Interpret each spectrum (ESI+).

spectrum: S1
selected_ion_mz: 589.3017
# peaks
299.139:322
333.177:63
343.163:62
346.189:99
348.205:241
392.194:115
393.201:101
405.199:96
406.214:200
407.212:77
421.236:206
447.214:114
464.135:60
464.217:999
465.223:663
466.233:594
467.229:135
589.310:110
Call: Likely formula C33H40N4O6 ([M+H]+, ion C33H41N4O6+). Retention time: 4.6 min.
Peak formulas, by exact mass: 465.223 C28H33O6+; 447.214 C28H31O5+; 405.199 C21H29N2O6+; 392.194 C23H26N3O3+; 348.205 C22H26N3O+; 346.189 C22H24N3O+; 299.139 C17H19N2O3+
Possible structures for C33H40N4O6 [M+H]+ (probability): CC=C1C(=CC2=NC(=Cc3[nH]c(CC4NC(=O)C(CC)=C4C)c(C)c3CCC(=O)O)C(CCC(=O)O)=C2C)NC(=O)C1C (in silico) 0.13; something else 0.87

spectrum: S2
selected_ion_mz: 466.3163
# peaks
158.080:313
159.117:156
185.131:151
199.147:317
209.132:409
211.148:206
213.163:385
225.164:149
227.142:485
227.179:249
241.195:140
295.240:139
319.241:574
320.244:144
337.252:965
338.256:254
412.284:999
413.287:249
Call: [M+H]+ of C26H43NO6, probably glycocholic acid, CC(CCC(=O)NCC(=O)O)C1CCC2C3C(O)CC4CC(O)CCC4(C)C3CC(O)C12C. Likely class: Steroids and steroid derivatives. Retention time: 4.8 min.
Peak formulas, by exact mass: 412.284 C26H38NO3+ (loss of 3 H2O); 337.252 C24H33O+; 319.241 C24H31+; 241.195 C18H25+; 227.179 C17H23+; 227.142 C16H19O+; 225.164 C17H21+; 213.163 C16H21+; 211.148 C16H19+; 209.132 C16H17+; 199.147 C15H19+; 185.131 C14H17+; 159.117 C12H15+; 158.080 C7H12NO3+ (piece *C(C)CCC(=O)NCC(=O)O)
Possible structures for C26H43NO6 [M+H]+ (probability): glycocholic acid, CC(CCC(=O)NCC(=O)O)C1CCC2C3C(O)CC4CC(O)CCC4(C)C3CC(O)C12C 0.86; something else 0.14

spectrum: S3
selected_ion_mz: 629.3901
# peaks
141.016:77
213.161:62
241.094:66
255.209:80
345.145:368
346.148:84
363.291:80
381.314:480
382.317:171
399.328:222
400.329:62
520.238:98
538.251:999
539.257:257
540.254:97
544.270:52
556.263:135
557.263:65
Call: Tentative composition C33H57O11+. A better scan would help confirm this. Some main peaks are unassigned, so the spectrum may be mixed. Retention time: 5.0 min.

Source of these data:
Species: Homo sapiens
Instrument: maXis
Material: plasma
Project: S aureus infection biomarkers
Tags: GNPS, Metabolomics, plasma, human
